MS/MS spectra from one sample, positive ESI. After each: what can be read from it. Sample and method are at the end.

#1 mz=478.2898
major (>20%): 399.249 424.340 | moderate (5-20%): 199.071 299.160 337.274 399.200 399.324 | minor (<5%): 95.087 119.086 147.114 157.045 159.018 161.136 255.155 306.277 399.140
Ion formula C23H45NO7P+; adduct and structure open. A better scan would help confirm this. Much of the strong signal is not assigned to this ion. It comes off at 79 s.

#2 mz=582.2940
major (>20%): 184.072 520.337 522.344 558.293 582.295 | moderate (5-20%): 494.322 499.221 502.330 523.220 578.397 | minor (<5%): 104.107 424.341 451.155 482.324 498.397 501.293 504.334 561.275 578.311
Ion formula probably C28H50KNO7P+. This ion alone may not settle the call. It comes off at 80 s.

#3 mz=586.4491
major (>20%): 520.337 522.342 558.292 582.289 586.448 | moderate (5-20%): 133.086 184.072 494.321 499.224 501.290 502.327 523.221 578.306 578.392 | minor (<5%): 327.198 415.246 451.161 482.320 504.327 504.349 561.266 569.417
Ion formula probably C29H64NO10+. A better scan would help confirm this. Much of the strong signal is not assigned to this ion. It comes off at 80 s.

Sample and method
Organism or sample type: Homo sapiens
This injection: material: plasma
Data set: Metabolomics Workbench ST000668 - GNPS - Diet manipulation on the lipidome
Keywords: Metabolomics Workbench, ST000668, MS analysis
